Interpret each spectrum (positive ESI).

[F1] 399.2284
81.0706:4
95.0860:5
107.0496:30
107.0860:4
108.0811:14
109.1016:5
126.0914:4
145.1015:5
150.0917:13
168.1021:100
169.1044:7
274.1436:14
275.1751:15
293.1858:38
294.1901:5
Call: C23H31N2O4+; most likely C23H30N2O4 as [M+H]+. No structure assigned. (p = 0.83). Retention 4.3 min.
Fragment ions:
  m/z 81.0706 C6H9+
  m/z 95.0860 C7H11+
  m/z 107.0496 C7H7O+
  m/z 107.0860 C8H11+
  m/z 108.0811 C7H10N+
  m/z 109.1016 C8H13+
  m/z 126.0914 C7H12NO+
  m/z 145.1015 C11H13+
  m/z 150.0917 C9H12NO+
  m/z 168.1021 C9H14NO2+
  m/z 274.1436 C16H20NO3+
  m/z 275.1751 C16H23N2O2+
  m/z 293.1858 C16H25N2O3+

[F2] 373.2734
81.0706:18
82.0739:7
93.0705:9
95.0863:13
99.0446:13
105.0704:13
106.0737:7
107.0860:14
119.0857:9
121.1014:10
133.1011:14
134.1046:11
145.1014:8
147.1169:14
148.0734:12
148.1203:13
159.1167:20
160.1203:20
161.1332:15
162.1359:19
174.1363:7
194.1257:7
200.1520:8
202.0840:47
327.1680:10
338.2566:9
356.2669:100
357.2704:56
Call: Ion formula probably C24H37O3+. Much of the strong signal is not assigned to this ion. Retention 4.3 min.

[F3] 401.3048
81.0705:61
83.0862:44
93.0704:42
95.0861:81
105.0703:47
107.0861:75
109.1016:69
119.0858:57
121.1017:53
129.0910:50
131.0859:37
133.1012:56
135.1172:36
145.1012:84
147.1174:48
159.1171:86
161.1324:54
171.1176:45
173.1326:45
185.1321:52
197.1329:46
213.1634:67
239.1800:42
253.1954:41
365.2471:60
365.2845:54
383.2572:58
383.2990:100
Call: Neutral losses: 2 H2O to 365.2845. Small ions: 173.1326 C13H17+, 171.1176 C13H15+, 161.1324 C12H17+, 159.1171 C12H15+, 147.1174 C11H15+, 145.1012 C11H13+, 135.1172 C10H15+, 133.1012 C10H13+, 131.0859 C10H11+, 129.0910 C7H13O2+, 121.1017 C9H13+, 119.0858 C9H11+, 109.1016 C8H13+, 107.0861 C8H11+, 105.0703 C8H9+, 95.0861 C7H11+, 93.0704 C7H9+, 83.0862 C6H11+, 81.0705 C6H9+. No confident formula. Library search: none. Retention 4.4 min.

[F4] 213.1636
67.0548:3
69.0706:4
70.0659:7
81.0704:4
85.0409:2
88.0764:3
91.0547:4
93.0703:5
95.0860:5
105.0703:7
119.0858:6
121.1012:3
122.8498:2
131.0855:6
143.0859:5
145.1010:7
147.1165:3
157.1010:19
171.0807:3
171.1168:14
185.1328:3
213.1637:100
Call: Neutral losses: C2H4 to 185.1328, C3H6 to 171.1168, C4H8 to 157.1010, C5H8 to 145.1010. Small ions: 171.1168 C13H15+, 157.1010 C12H13+, 145.1010 C11H13+, 143.0859 C11H11+, 131.0855 C10H11+, 121.1012 C9H13+, 119.0858 C9H11+, 105.0703 C8H9+, 95.0860 C7H11+, 93.0703 C7H9+, 91.0547 C7H7+, 81.0704 C6H9+, 69.0706 C5H9+, 67.0548 C5H7+. No confident formula. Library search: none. Retention 4.4 min.

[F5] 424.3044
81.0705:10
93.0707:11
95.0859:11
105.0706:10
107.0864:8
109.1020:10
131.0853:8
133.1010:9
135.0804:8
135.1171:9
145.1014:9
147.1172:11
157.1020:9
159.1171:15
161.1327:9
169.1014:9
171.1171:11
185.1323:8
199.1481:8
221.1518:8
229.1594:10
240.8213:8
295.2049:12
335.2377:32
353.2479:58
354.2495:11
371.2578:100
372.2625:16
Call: Likely 3-Dehydrocholic acid, CC(CCC(=O)O)C1CCC2C3C(O)CC4CC(=O)CCC4(C)C3CC(O)C12C or a close isomer (C24H38O5, [M+NH4]+). Class: Steroids and steroid derivatives. (p = 0.88). Retention 4.4 min.
Fragment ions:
  m/z 81.0705 C6H9+
  m/z 93.0707 C7H9+
  m/z 95.0859 C7H11+
  m/z 105.0706 C8H9+
  m/z 107.0864 C8H11+
  m/z 109.1020 C8H13+
  m/z 131.0853 C10H11+
  m/z 133.1010 C10H13+
  m/z 135.0804 C9H11O+
  m/z 135.1171 C10H15+
  m/z 145.1014 C11H13+
  m/z 147.1172 C11H15+
  m/z 157.1020 C12H13+
  m/z 159.1171 C12H15+
  m/z 161.1327 C12H17+
  m/z 169.1014 C13H13+
  m/z 171.1171 C13H15+
  m/z 185.1323 C14H17+
  m/z 199.1481 C15H19+
  m/z 229.1594 C16H21O+
  m/z 335.2377 C24H31O+ loss of H11NO4
  m/z 353.2479 C24H33O2+ loss of H9NO3
  m/z 371.2578 C24H35O3+ loss of 2 H2O + NH3
Chance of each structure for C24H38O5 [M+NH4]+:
  3-Dehydrocholic acid, CC(CCC(=O)O)C1CCC2C3C(O)CC4CC(=O)CCC4(C)C3CC(O)C12C, p=39%
  6beta,12alpha-Dihydroxy-3-oxo-5beta-cholan-24-oic Acid, CC(CCC(=O)O)C1CCC2C3CC(O)C4CC(=O)CCC4(C)C3CC(O)C12C, p=14%
  6alpha,7alpha-Dihydroxy-3-oxo-5beta-cholan-24-oic Acid, CC(CCC(=O)O)C1CCC2C3C(O)C(O)C4CC(=O)CCC4(C)C3CCC12C, p=6%
  CC(CCC(=O)O)C1CCC2C3CCC4CC(O)CC(=O)C4(C)C3CC(O)C12C, p=4%
  CC(CCC(=O)O)C1CCC2C3OC(=O)CC4CC(O)CCC4(C)C3CCC12C, p=4%
  none of these, p=33%

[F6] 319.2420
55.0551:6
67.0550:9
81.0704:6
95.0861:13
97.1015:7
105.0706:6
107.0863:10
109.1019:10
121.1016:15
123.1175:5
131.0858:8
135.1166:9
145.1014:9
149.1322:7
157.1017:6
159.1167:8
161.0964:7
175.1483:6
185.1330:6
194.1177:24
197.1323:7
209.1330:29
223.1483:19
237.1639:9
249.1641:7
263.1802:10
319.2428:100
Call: Ion formula probably C24H31+. This scan alone may not settle the call. (p = 0.75). Retention 4.4 min.
Fragment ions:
  m/z 55.0551 C4H7+
  m/z 67.0550 C5H7+
  m/z 81.0704 C6H9+
  m/z 95.0861 C7H11+
  m/z 97.1015 C7H13+
  m/z 105.0706 C8H9+
  m/z 107.0863 C8H11+
  m/z 109.1019 C8H13+
  m/z 121.1016 C9H13+
  m/z 123.1175 C9H15+
  m/z 131.0858 C10H11+
  m/z 135.1166 C10H15+
  m/z 145.1014 C11H13+
  m/z 149.1322 C11H17+
  m/z 157.1017 C12H13+
  m/z 159.1167 C12H15+
  m/z 175.1483 C13H19+
  m/z 185.1330 C14H17+
  m/z 197.1323 C15H17+
  m/z 209.1330 C16H17+
  m/z 223.1483 C17H19+ loss of C7H12
  m/z 237.1639 C18H21+ loss of C6H10
  m/z 249.1641 C19H21+ loss of C5H10
  m/z 263.1802 C20H23+ loss of C4H8
  m/z 319.2428 C24H31+ (precursor)

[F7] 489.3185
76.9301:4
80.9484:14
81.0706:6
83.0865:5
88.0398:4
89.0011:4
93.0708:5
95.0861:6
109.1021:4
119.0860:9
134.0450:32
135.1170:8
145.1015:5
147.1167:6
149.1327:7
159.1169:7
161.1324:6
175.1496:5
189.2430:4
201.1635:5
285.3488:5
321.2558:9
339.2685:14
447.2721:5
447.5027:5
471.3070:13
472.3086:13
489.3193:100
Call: Ion formula probably C27H46NaO6+. This scan alone may not settle the call. (p = 0.83). Retention 4.4 min.
Fragment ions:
  m/z 81.0706 C6H9+
  m/z 83.0865 C6H11+
  m/z 93.0708 C7H9+
  m/z 95.0861 C7H11+
  m/z 109.1021 C8H13+
  m/z 119.0860 C9H11+
  m/z 135.1170 C10H15+
  m/z 145.1015 C11H13+
  m/z 147.1167 C11H15+
  m/z 149.1327 C11H17+
  m/z 159.1169 C12H15+
  m/z 161.1324 C12H17+
  m/z 175.1496 C13H19+
  m/z 201.1635 C15H21+
  m/z 339.2685 C24H35O+
  m/z 447.2721 C24H40NaO6+ loss of C3H6
  m/z 489.3193 C27H46NaO6+ (precursor)

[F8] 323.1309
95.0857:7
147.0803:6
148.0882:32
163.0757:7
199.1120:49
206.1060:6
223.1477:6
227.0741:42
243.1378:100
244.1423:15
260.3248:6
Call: Small ions: 95.0857 C7H11+. Formula candidates: C17H23O4S+ 0.47. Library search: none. Retention 4.4 min.

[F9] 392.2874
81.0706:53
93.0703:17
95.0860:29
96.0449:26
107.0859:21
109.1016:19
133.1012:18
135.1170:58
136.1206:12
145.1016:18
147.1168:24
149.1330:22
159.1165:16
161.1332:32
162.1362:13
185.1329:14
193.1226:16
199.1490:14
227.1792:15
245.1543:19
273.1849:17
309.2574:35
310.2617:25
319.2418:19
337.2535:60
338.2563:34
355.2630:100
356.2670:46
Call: Likely 12-Ketolithocholic acid, CC(CCC(=O)O)C1CCC2C3CCC4CC(O)CCC4(C)C3CC(=O)C12C or a close isomer (C24H38O4, [M+H]+). What was isolated is the M+1 isotope of that ion. (p = 0.78). Retention 4.4 min.

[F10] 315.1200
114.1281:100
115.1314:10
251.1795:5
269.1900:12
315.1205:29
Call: Ion formula probably C16H20NaO5+. Another ion of the same compound would help confirm this. Much of the strong signal is not assigned to this ion. Retention 4.4 min.

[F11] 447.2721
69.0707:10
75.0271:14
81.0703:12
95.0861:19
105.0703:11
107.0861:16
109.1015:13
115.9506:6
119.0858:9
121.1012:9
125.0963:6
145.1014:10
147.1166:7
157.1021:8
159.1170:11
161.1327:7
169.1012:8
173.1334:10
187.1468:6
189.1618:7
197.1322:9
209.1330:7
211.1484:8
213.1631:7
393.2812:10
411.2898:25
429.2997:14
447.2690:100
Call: Small ions: 173.1334 C13H17+, 169.1012 C13H13+, 161.1327 C12H17+, 159.1170 C12H15+, 157.1021 C12H13+, 147.1166 C11H15+, 145.1014 C11H13+, 125.0963 C8H13O+, 121.1012 C9H13+, 119.0858 C9H11+, 109.1015 C8H13+, 107.0861 C8H11+, 105.0703 C8H9+, 95.0861 C7H11+, 81.0703 C6H9+. No confident formula. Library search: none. Retention 4.4 min.

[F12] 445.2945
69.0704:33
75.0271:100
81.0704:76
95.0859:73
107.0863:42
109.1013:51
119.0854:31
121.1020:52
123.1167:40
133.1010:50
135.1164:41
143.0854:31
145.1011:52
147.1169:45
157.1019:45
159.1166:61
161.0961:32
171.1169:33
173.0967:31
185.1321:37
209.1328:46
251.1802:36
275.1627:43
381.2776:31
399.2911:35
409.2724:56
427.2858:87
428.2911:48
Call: Composition C27H41O5+; not identified further. (p = 0.99). Retention 4.5 min.
Fragment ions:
  m/z 69.0704 C5H9+
  m/z 81.0704 C6H9+
  m/z 95.0859 C7H11+
  m/z 107.0863 C8H11+
  m/z 109.1013 C8H13+
  m/z 119.0854 C9H11+
  m/z 121.1020 C9H13+
  m/z 123.1167 C9H15+
  m/z 133.1010 C10H13+
  m/z 135.1164 C10H15+
  m/z 143.0854 C11H11+
  m/z 145.1011 C11H13+
  m/z 147.1169 C11H15+
  m/z 157.1019 C12H13+
  m/z 159.1166 C12H15+
  m/z 161.0961 C11H13O+
  m/z 171.1169 C13H15+
  m/z 173.0967 C12H13O+
  m/z 185.1321 C14H17+
  m/z 209.1328 C16H17+
  m/z 251.1802 C19H23+
  m/z 399.2911 C26H39O3+ loss of CH2O2
  m/z 427.2858 C27H39O4+ loss of H2O

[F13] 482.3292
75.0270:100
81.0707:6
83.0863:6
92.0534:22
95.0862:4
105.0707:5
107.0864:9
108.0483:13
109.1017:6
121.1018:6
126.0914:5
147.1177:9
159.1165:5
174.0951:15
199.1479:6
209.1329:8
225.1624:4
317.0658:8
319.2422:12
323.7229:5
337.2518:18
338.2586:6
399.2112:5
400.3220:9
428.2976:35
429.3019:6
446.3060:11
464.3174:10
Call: Tentatively CSCCNC(=O)CCC(C)C1CCC2C3C(O)CC4CC(O)CCC4(C)C3CC(O)C12C or a related isomer (C27H47NO4S, [M+H]+). (p = 0.52). Retention 4.5 min.
Fragment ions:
  m/z 75.0270 C3H7S+
  m/z 81.0707 C6H9+
  m/z 83.0863 C6H11+
  m/z 92.0534 C3H10NS+
  m/z 95.0862 C7H11+
  m/z 105.0707 C8H9+
  m/z 107.0864 C8H11+
  m/z 108.0483 C3H10NOS+
  m/z 109.1017 C8H13+
  m/z 121.1018 C9H13+
  m/z 126.0914 C7H12NO+
  m/z 147.1177 C11H15+
  m/z 159.1165 C12H15+
  m/z 174.0951 C8H16NOS+
  m/z 199.1479 C15H19+
  m/z 209.1329 C16H17+
  m/z 319.2422 C24H31+
  m/z 400.3220 C26H42NO2+ loss of CH6O2S
  m/z 428.2976 C27H42NOS+ loss of 3 H2O
Chance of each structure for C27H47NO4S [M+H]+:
  CSCCNC(=O)CCC(C)C1CCC2C3C(O)CC4CC(O)CCC4(C)C3CC(O)C12C, p=40%
  CSCCNC(=O)CCC(C)C1CCC2C3C(O)C(O)C4CC(O)CCC4(C)C3CCC12C, p=13%
  none of these, p=47%

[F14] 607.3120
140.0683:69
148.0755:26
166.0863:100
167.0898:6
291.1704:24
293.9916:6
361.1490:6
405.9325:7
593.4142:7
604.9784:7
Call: C33H43N4O7+; most likely C33H42N4O7 as [M+H]+. No structure assigned. Class: Tetrapyrroles and derivatives. This scan alone may not settle the call. (p = 0.76). Retention 4.5 min.
Fragment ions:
  m/z 148.0755 C9H10NO+
  m/z 166.0863 C9H12NO2+
  m/z 291.1704 C16H23N2O3+

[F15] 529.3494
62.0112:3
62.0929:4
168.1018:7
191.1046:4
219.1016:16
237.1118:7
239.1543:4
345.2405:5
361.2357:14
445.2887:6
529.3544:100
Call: Ion formula probably C30H50NaO6+. (p = 0.73). Retention 4.5 min.
Fragment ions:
  m/z 191.1046 C10H16NaO2+
  m/z 219.1016 C13H15O3+
  m/z 237.1118 C13H17O4+
  m/z 345.2405 C20H34NaO3+
  m/z 361.2357 C20H34NaO4+
  m/z 529.3544 C30H50NaO6+ (precursor)

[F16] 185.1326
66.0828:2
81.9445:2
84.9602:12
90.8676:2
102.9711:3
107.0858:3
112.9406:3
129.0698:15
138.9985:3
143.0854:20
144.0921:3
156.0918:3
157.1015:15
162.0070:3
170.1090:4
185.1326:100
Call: Composition C14H17+; not identified further. This scan alone may not settle the call. (p = 0.98). Retention 4.5 min.
Fragment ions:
  m/z 107.0858 C8H11+ loss of C6H6
  m/z 129.0698 C10H9+ loss of C4H8
  m/z 143.0854 C11H11+ loss of C3H6
  m/z 157.1015 C12H13+ loss of C2H4
  m/z 170.1090 C13H14+•
  m/z 185.1326 C14H17+ (precursor)
Chance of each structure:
  Chamazulene, CCc1ccc(C)c2ccc(C)c-2c1 as [M+H]+, p=30%
  CC1=CC2=C(C)C3(CC3)C(C)C(O)C2=C1 as [M+H-H2O]+, p=3%
  none of these, p=67%

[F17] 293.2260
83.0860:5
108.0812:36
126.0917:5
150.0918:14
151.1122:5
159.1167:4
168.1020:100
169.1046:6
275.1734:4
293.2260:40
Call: Ion formula probably C22H29+. Another ion of the same compound would help confirm this. Much of the strong signal is not assigned to this ion. Retention 4.5 min.

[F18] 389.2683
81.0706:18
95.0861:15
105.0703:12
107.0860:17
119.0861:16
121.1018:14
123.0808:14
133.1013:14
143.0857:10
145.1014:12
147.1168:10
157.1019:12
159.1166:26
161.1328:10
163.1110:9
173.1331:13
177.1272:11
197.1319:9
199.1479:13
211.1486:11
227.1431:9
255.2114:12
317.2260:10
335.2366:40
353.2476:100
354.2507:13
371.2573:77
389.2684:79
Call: Likely CC(CCC(=O)O)C1CCC2C3C(O)C(O)C4CC(O)CCC4(C)C3CC(O)C12C or a close isomer (C24H40O6, [M+H-2H2O]+). (p = 0.81). Retention 4.6 min.
Fragment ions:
  m/z 81.0706 C6H9+
  m/z 95.0861 C7H11+
  m/z 105.0703 C8H9+
  m/z 107.0860 C8H11+
  m/z 119.0861 C9H11+
  m/z 121.1018 C9H13+
  m/z 123.0808 C8H11O+
  m/z 133.1013 C10H13+
  m/z 143.0857 C11H11+
  m/z 145.1014 C11H13+
  m/z 147.1168 C11H15+
  m/z 157.1019 C12H13+
  m/z 159.1166 C12H15+
  m/z 161.1328 C12H17+
  m/z 173.1331 C13H17+
  m/z 177.1272 C12H17O+
  m/z 199.1479 C15H19+
  m/z 211.1486 C16H19+
  m/z 227.1431 C16H19O+
  m/z 255.2114 C19H27+
  m/z 317.2260 C24H29+ loss of H8O4
  m/z 335.2366 C24H31O+ loss of 3 H2O
  m/z 353.2476 C24H33O2+ loss of 2 H2O
  m/z 389.2684 C24H37O4+ (precursor)
Chance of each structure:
  3beta,7alpha,12alpha-Trihydroxychol-5-en-24-oic Acid, CC(CCC(=O)O)C1CCC2C3C(O)C=C4CC(O)CCC4(C)C3CC(O)C12C as [M+H-H2O]+, p=11%
  CC(CCC(=O)O)C1CCC2C3C(O)C(O)C4CC(O)CCC4(C)C3CC(O)C12C as [M+H-2H2O]+, p=5%
  CC(CCC(=O)O)C1CCC2C3C(=O)C(O)C4CC(O)CCC4(C)C3CCC12C as [M+H-H2O]+, p=4%
  none of these, p=80%

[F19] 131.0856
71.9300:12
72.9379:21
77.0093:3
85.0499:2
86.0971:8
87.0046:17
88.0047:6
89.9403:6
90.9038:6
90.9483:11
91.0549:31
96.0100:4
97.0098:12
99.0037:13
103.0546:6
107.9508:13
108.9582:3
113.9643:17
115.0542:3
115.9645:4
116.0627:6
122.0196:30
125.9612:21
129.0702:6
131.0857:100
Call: Neutral losses: C2H4 to 103.0546. Small ions: 129.0702 C10H9+, 115.0542 C9H7+, 103.0546 C8H7+, 91.0549 C7H7+. No confident formula. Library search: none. Retention 4.6 min.

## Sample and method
Organism or sample type: Rattus norvegicus
Mass spectrometer: Q Exactive
Preparation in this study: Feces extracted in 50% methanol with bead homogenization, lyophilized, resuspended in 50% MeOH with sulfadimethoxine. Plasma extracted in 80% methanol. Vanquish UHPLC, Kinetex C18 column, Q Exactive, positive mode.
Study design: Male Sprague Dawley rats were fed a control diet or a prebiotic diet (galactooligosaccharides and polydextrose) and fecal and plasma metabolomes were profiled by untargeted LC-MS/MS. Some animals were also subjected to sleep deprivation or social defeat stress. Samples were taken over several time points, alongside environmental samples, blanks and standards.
Latitude and longitude as deposited: 42.06 N, 87.67 W
Sleep: sleep deprivation
Time: time point 3
Treatment: prebiotic diet (GOS and polydextrose)
Strain: Sprague Dawley
Extract: methanol-water methanol-water (1:1)
Method: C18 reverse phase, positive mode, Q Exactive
Material: feces
Project: ONR Primary - Stool and Plasma
MassIVE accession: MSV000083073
